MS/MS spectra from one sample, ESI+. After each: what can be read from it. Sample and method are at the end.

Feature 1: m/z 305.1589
• 101.0596 — 100 (C5H9O2+)
• 83.0492 — 72 (C5H7O+)
• 119.0701 — 44 (C5H11O3+)
• 59.0495 — 42 (C3H7O+)
• 87.0440 — 26 (C4H7O2+)
• 69.0337 — 26 (C4H5O+)
• 55.0547 — 23 (C4H7+)
• 105.0546 — 4
• 73.0648 — 4
• 169.0853 — 4
• 128.9002 — 3
• 120.9828 — 3
Assignment: Ion C14H25O7+, likely [M+H]+ of C14H24O7; structure open. Confidence 0.81. Observed at 4.7 min.

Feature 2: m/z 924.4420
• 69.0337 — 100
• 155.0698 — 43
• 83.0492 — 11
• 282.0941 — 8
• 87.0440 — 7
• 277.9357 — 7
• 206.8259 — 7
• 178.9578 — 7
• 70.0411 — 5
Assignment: Fragments with one fitting formula: 155.0698 C8H11O3+, 87.0440 C4H7O2+, 83.0492 C5H7O+, 69.0337 C4H5O+. No confident formula. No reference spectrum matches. Observed at 6.6 min.

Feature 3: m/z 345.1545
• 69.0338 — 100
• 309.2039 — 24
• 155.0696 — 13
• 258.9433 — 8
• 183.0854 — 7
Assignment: Fragments with one fitting formula: 69.0338 C4H5O+. Candidate ion formulas, none certain: C16H25O8+ (score 0.27, explains 42%). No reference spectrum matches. Observed at 5.7 min.

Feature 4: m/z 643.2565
• 281.0989 — 100 (C12H18NaO6+)
• 195.0624 — 74 (C8H12NaO4+)
• 367.1360 — 57 (C16H24NaO8+)
• 643.2544 — 43 (C28H44NaO15+ (precursor))
• 385.1465 — 38 (C16H26NaO9+)
• 299.1105 — 32 (C12H20NaO7+)
• 213.0730 — 30 (C8H14NaO5+)
• 453.1713 — 21
• 539.2118 — 12 (C26H35O12+)
• 471.1855 — 9 (C22H31O11+)
• 379.1786 — 8
• 367.2465 — 7 (C19H36NaO5+)
• 160.9824 — 7
• 191.9781 — 7
Assignment: Likely CC(O)CC(=O)OC(C)CC(=O)OC(C)CC(=O)OC(C)CC(=O)OC(C)CC(=O)OC(C)CC(=O)OC(C)CC(=O)O (C28H44O15, [M+Na]+). Likely class: Carboxylic acids and derivatives. Confidence 0.79. Observed at 5.1 min.
Ranked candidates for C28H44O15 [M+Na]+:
  79% CC(O)CC(=O)OC(C)CC(=O)OC(C)CC(=O)OC(C)CC(=O)OC(C)CC(=O)OC(C)CC(=O)OC(C)CC(=O)O
  21% something else

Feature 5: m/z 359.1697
• 69.0338 — 100 (C4H5O+)
• 83.0492 — 51 (C5H7O+)
• 169.0855 — 11 (C9H13O3+)
• 155.0698 — 9 (C8H11O3+)
• 87.0440 — 7 (C4H7O2+)
• 55.0547 — 7 (C4H7+)
• 282.8515 — 5
• 321.8988 — 5
• 336.6780 — 5
Assignment: Ion formula probably C17H27O8+. Confidence 0.90. Observed at 4.5 min.

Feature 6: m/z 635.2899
• 69.0338 — 100 (C4H5O+)
• 155.0701 — 30 (C8H11O3+)
• 83.0493 — 18 (C5H7O+)
• 87.0439 — 8 (C4H7O2+)
• 173.0809 — 7 (C8H13O4+)
• 169.0849 — 5 (C9H13O3+)
• 212.1346 — 4
• 175.9049 — 3
Assignment: Ion formula probably C29H47O15+. Another ion of the same compound would help confirm this. Confidence 0.81. Observed at 5.3 min.

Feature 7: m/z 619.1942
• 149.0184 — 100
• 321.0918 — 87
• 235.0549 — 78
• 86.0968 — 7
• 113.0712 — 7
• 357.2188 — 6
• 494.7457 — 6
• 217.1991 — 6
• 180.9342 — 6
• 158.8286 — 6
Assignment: Fragments with one fitting formula: 113.0712 C5H9N2O+, 86.0968 C5H12N+. No confident formula. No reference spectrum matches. Observed at 3.1 min.

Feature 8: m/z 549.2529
• 69.0338 — 100 (C4H5O+)
• 155.0701 — 24 (C8H11O3+)
• 87.0442 — 12 (C4H7O2+)
• 173.0812 — 5 (C8H13O4+)
• 101.0597 — 5 (C5H9O2+)
• 426.3350 — 4
• 193.0226 — 4
• 284.3224 — 4
• 233.1072 — 3
• 102.8927 — 3
• 110.1217 — 3
• 93.9553 — 3
• 61.9543 — 3
Assignment: Ion C25H41O13+, likely [M+H]+ of C25H40O13; structure open. Confidence 0.73. Observed at 5.7 min.
Ranked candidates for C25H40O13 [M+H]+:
  17% COC(=O)CC(C)OC(=O)CC(C)OC(=O)CC(C)OC(=O)CC(C)OC(=O)CC(C)OC(=O)CC(C)O (in silico)
  83% something else

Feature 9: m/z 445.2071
• 69.0338 — 100 (C4H5O+)
• 83.0492 — 27 (C5H7O+)
• 155.0704 — 20 (C8H11O3+)
• 169.0853 — 4 (C9H13O3+)
• 101.0599 — 4
• 337.2627 — 3
• 55.0548 — 3
• 330.1865 — 3
• 87.0439 — 2
• 399.4026 — 2
• 255.8185 — 2
Assignment: Ion formula probably C21H33O10+. Confidence 0.65. Observed at 4.6 min.

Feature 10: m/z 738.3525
• 69.0338 — 100 (C4H5O+)
• 155.0700 — 35 (C8H11O3+)
• 83.0493 — 15 (C5H7O+)
• 87.0441 — 9 (C4H7O2+)
• 173.0809 — 7 (C8H13O4+)
• 169.0856 — 6 (C9H13O3+)
• 259.1180 — 5 (C12H19O6+)
• 241.1082 — 4
• 101.0595 — 3
• 345.1552 — 3
Assignment: Ion C33H56NO17+, likely [M+NH4]+ of C33H52O17; structure open. Confidence 0.78. Observed at 5.6 min.
Ranked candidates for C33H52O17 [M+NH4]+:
  20% COC(=O)CC(C)OC(=O)CC(C)OC(=O)CC(C)OC(=O)CC(C)OC(=O)CC(C)OC(=O)CC(C)OC(=O)CC(C)OC(=O)CC(C)O (in silico)
  80% something else

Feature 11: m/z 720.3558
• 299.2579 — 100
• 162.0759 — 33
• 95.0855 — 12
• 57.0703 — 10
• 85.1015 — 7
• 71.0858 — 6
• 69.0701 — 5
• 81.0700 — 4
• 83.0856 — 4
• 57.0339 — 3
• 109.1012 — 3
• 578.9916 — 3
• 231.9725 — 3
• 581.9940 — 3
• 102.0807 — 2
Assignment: Fragments with one fitting formula: 162.0759 C6H12NO4+, 95.0855 C7H11+, 85.1015 C6H13+, 71.0858 C5H11+, 69.0701 C5H9+, 57.0703 C4H9+. Candidate ion formulas, none certain: C30H59NO16P+ (score 0.34, explains 89%); C35H55NNaO13+ (score 0.26, explains 89%). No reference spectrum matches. Observed at 5.4 min.

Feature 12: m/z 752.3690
• 69.0338 — 100 (C4H5O+)
• 83.0493 — 29 (C5H7O+)
• 155.0707 — 27 (C8H11O3+)
• 169.0862 — 21 (C9H13O3+)
• 87.0443 — 11 (C4H7O2+)
• 101.0594 — 9 (C5H9O2+)
• 276.9860 — 8
• 530.8262 — 8
• 509.9971 — 8
• 630.1628 — 7
• 270.7811 — 7
• 652.4830 — 7
Assignment: Ion C34H58NO17+, likely [M+NH4]+ of C34H54O17; structure open. Confidence 0.86. Observed at 5.8 min.
Ranked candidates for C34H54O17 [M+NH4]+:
  21% CCOC(=O)CC(C)OC(=O)CC(C)OC(=O)CC(C)OC(=O)CC(C)OC(=O)CC(C)OC(=O)CC(C)OC(=O)CC(C)OC(=O)CC(C)O (in silico)
  79% something else

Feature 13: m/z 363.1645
• 69.0337 — 100 (C4H5O+)
• 87.0441 — 42 (C4H7O2+)
• 155.0700 — 24 (C8H11O3+)
• 163.0341 — 15
• 105.0544 — 11 (C4H9O3+)
• 173.0805 — 10 (C8H13O4+)
• 90.9766 — 8
• 191.0914 — 8 (C8H15O5+)
• 158.9645 — 5
• 239.1214 — 5
• 98.9393 — 4
• 125.8508 — 4
• 52.9308 — 4
Assignment: Tentatively CC(O)CC(=O)OC(C)CC(=O)OC(C)CC(=O)OC(C)CC(=O)O or a related isomer (C16H26O9, [M+H]+). Confidence 0.52. Observed at 4.3 min.
Ranked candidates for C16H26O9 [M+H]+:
  41% CC(O)CC(=O)OC(C)CC(=O)OC(C)CC(=O)OC(C)CC(=O)O
  59% something else

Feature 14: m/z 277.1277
• 69.0338 — 100 (C4H5O+)
• 87.0441 — 93 (C4H7O2+)
• 105.0544 — 29 (C4H9O3+)
• 155.0699 — 7 (C8H11O3+)
• 173.0806 — 7 (C8H13O4+)
• 123.0347 — 3
• 83.8865 — 3
Assignment: Tentatively 3R-[3R-(3R-Hydroxybutyryloxy)-butyryloxy)buteric acid, CC(O)CC(=O)OC(C)CC(=O)OC(C)CC(=O)O or a related isomer (C12H20O7, [M+H]+). Likely class: Carboxylic acids and derivatives. Confidence 0.52. Observed at 4.7 min.
Ranked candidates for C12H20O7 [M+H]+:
  44% 3R-[3R-(3R-Hydroxybutyryloxy)-butyryloxy)buteric acid, CC(O)CC(=O)OC(C)CC(=O)OC(C)CC(=O)O
  56% something else

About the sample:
Source given for the study: environmental samples
MS platform: Q Exactive
This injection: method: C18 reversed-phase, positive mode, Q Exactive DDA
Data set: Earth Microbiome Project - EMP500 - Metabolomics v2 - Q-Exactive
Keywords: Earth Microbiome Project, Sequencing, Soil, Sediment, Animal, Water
